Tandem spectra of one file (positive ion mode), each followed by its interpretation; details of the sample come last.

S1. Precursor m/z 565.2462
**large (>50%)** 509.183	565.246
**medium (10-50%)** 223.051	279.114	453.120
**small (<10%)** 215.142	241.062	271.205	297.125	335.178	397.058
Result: Best ion formula, uncertain: C29H43O7P2+. Confidence 0.58. tR 281 s.
Assigned peaks: 271.205 C19H27O+; 397.058 C17H19O7P2+ (C12H24 lost); 453.120 C21H27O7P2+ (C8H16 lost); 509.183 C25H35O7P2+ (C4H8 lost); 565.246 C29H43O7P2+ (precursor)

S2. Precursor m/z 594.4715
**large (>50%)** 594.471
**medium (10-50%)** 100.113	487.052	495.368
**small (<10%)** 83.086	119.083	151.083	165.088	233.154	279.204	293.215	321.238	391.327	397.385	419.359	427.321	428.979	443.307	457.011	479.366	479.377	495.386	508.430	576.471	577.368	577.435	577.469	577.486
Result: By mass alone: 100.113 C6H14N+, 83.086 C6H11+. No confident formula. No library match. tR 293 s.

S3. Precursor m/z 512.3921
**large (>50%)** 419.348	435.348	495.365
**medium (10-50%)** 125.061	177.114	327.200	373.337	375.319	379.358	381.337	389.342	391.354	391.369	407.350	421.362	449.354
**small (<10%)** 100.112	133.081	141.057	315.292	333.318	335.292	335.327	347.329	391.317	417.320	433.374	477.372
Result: Ion formula C29H54NO6+; adduct and structure open. This scan alone may not settle the call. tR 292 s.

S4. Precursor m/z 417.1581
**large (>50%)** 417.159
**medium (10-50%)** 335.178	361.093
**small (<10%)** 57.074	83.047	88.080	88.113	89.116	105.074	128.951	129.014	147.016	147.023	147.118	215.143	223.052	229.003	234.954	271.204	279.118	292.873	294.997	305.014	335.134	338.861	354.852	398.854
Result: Best ion formula, uncertain: C19H31O6P2+. This scan alone may not settle the call. tR 294 s.

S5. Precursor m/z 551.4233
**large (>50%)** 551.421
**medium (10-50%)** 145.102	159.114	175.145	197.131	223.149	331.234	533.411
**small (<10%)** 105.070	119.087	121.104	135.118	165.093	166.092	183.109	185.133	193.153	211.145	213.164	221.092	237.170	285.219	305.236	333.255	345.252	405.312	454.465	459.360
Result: Best ion formula, uncertain: C40H55O+. tR 276 s.

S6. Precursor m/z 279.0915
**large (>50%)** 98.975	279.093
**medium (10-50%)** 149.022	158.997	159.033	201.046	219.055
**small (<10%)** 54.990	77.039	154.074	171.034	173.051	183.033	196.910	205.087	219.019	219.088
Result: Reads as metal adduct ion. Confidence 0.56. tR 296 s.

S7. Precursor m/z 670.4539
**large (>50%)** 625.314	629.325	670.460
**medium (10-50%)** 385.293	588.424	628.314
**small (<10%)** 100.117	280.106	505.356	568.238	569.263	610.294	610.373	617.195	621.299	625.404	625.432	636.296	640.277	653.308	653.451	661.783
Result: Best ion formula, uncertain: C35H70KNO6P+. Another ion of the same compound would help confirm this. tR 277 s.

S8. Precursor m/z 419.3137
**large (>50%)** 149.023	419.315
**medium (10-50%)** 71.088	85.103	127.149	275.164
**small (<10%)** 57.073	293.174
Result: Likely Diisononyl phthalate, CC(C)CCCCCCOC(=O)c1ccccc1C(=O)OCCCCCCC(C)C or a close isomer (C26H42O4, [M+H]+). Confidence 0.76. tR 289 s.
Ranked candidates for C26H42O4 [M+H]+: Diisononyl phthalate, CC(C)CCCCCCOC(=O)c1ccccc1C(=O)OCCCCCCC(C)C 76%; Bis(3,5,5-trimethylhexyl) phthalate, CC(CCOC(=O)c1ccccc1C(=O)OCCC(C)CC(C)(C)C)CC(C)(C)C 8%; other 16%
Assigned peaks: 127.149 C9H19+; 149.023 C8H5O3+; 275.164 C17H23O3+ (C9H20O lost); 293.174 C17H25O4+ (C9H18 lost); 419.315 C26H43O4+ (precursor)

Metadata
Source: Homo sapiens
Run details: method: reversed-phase LC-MS, positive mode, QTOF; clinical group: healthy control; treatment: rest; material: plasma
Title: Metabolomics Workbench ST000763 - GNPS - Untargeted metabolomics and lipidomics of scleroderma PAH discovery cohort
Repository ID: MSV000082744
